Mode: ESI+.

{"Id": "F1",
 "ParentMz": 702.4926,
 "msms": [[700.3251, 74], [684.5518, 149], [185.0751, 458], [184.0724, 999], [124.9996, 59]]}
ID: Tentative composition C36H72NNaO8P+. The selected precursor is its M+2 isotope peak. Estimated probability 0.73. tR 5.3 min.

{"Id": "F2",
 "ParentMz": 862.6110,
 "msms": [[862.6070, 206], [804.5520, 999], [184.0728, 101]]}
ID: Tentative composition C46H86NO13+. The selected precursor is its M+2 isotope peak. tR 5.5 min.

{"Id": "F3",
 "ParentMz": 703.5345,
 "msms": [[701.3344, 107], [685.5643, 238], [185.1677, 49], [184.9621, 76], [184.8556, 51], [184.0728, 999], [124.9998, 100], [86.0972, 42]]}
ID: Tentatively the lipid SM 33:2;O3 (C38H75N2O7P, [M+H]+). Estimated probability 0.59. tR 5.8 min.
Assigned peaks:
184.0728 = C5H15NO4P+
124.9998 = C2H6O4P+
86.0972 = C5H12N+

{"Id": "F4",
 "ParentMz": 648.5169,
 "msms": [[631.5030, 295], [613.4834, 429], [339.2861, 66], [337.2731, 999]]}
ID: Tentative composition C39H70NO6+. tR 6.4 min.
Assigned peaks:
613.4834 = C39H65O5+ (H2O + NH3 lost)
337.2731 = C21H37O3+

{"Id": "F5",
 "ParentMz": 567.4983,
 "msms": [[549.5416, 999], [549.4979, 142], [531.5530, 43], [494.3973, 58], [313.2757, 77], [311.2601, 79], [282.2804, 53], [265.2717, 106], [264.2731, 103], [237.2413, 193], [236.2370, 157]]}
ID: Composition C35H67O5+; not identified further. Much of the strong signal is not assigned to this ion. tR 7.5 min.

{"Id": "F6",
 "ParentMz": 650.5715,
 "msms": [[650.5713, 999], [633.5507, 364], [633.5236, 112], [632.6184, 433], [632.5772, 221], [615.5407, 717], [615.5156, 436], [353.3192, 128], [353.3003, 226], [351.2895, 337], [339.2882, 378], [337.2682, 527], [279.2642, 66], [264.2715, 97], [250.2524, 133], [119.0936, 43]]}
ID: Tentative composition C40H76NO5+. A better scan would help confirm this. tR 7.9 min.

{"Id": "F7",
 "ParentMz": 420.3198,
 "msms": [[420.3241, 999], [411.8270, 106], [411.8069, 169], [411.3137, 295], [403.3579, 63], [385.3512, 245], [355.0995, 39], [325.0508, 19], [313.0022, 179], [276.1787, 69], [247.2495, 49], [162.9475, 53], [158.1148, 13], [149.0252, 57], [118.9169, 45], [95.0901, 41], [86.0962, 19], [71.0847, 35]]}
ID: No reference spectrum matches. Formula: undetermined. Low-mass fragments fit 86.0962 C5H12N+, 71.0847 C5H11+. tR 8.0 min.

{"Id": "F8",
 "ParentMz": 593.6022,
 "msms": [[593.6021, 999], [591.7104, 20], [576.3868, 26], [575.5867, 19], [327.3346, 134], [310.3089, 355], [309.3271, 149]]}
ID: Likely CCCCCCCCCCCCCCCCCC(=O)NCCNC(=O)CCCCCCCCCCCCCCCCC or a close isomer (C38H76N2O2, [M+H]+). Estimated probability 0.74. tR 8.2 min.
Assigned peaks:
593.6021 = precursor
575.5867 = C38H75N2O+ (H2O lost)
327.3346 = C20H43N2O+
310.3089 = C20H40NO+
309.3271 = C20H41N2+
Possible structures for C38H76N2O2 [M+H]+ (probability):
CCCCCCCCCCCCCCCCCC(=O)NCCNC(=O)CCCCCCCCCCCCCCCCC, p=0.74
none of these, p=0.26

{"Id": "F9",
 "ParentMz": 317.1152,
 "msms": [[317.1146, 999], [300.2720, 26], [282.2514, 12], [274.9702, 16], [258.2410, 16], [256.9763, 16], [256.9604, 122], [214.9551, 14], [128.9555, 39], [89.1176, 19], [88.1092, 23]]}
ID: Tentative composition C16H22KO4+. Another ion of the same compound would help confirm this. tR 8.8 min.

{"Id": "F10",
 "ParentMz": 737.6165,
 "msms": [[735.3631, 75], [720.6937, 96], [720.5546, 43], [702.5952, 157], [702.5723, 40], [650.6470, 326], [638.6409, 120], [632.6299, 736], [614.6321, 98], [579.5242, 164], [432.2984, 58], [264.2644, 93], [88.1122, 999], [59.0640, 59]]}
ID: Tentative composition C47H81N2O4+. Another ion of the same compound would help confirm this. tR 8.8 min.

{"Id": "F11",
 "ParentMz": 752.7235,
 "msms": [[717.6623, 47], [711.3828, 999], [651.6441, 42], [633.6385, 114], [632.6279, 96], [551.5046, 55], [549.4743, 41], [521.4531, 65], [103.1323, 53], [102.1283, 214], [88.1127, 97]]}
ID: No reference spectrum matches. Formula: undetermined. Low-mass fragments fit 102.1283 C6H16N+, 88.1127 C5H14N+. tR 8.9 min.

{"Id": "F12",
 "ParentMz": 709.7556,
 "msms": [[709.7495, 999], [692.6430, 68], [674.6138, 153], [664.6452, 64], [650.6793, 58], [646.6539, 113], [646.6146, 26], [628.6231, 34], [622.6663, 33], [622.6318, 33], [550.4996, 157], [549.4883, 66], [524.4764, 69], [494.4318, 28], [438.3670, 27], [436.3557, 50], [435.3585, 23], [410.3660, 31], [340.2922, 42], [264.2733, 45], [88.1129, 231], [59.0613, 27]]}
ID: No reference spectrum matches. Formula: undetermined. Losses from the precursor: C3H9N to 650.6793. Low-mass fragments fit 88.1129 C5H14N+, 59.0613 C2H7N2+. tR 9.0 min.

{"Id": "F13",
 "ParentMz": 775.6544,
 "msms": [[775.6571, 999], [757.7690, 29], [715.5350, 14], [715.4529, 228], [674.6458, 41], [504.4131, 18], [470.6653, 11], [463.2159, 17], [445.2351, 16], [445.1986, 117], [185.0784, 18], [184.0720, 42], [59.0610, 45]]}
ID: Tentative composition C47H87N2O6+. Another ion of the same compound would help confirm this. tR 9.1 min.

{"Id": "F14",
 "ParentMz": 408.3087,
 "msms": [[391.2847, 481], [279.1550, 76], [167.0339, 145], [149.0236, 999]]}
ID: C24H42NO4+; most likely C24H38O4 as [M+NH4]+. No structure assigned. Estimated probability 0.87. tR 9.2 min.
Assigned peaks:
391.2847 = C24H39O4+ (NH3 lost)
167.0339 = C8H7O4+
149.0236 = C8H5O3+
Possible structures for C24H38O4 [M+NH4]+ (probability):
Bis(2-ethylhexyl) terephthalate, CCCCC(CC)COC(=O)c1ccc(C(=O)OCC(CC)CCCC)cc1, p=0.30
bis(2-ethylhexyl) benzene-1,3-dicarboxylate, CCCCC(CC)COC(=O)c1cccc(C(=O)OCC(CC)CCCC)c1, p=0.09
dioctyl benzene-1,4-dicarboxylate, CCCCCCCCOC(=O)c1ccc(C(=O)OCCCCCCCC)cc1, p=0.06
bis(6-methylheptyl) benzene-1,3-dicarboxylate, CC(C)CCCCCOC(=O)c1cccc(C(=O)OCCCCCC(C)C)c1, p=0.04
dioctyl benzene-1,3-dicarboxylate, CCCCCCCCOC(=O)c1cccc(C(=O)OCCCCCCCC)c1, p=0.04
none of these, p=0.47

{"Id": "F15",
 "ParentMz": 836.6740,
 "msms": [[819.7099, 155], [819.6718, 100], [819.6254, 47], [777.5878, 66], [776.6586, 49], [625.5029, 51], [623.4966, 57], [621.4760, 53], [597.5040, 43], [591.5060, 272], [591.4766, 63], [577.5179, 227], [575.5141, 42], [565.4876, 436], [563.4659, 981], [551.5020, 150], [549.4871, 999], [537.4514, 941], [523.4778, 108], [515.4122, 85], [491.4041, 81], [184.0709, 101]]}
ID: Tentative composition C53H90NO6+. Estimated probability 0.87. tR 9.2 min.
Assigned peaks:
819.6718 = C53H89NO5+•
776.6586 = C51H86NO4+ (C2H4O2 lost)
597.5040 = C36H69O6+
591.4766 = C40H63O3+
577.5179 = C37H69O4+
575.5141 = C41H67O+
565.4876 = C38H63NO2+•
563.4659 = C35H63O5+
551.5020 = C35H67O4+
549.4871 = C35H65O4+
537.4514 = C33H61O5+
523.4778 = C36H61NO+•

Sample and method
Species named by the depositors: Homo sapiens
Neuropathy: Neuropathy
Clinical group: Diabetic
Method: reversed-phase LC-MS QTOF positive mode
Dataset: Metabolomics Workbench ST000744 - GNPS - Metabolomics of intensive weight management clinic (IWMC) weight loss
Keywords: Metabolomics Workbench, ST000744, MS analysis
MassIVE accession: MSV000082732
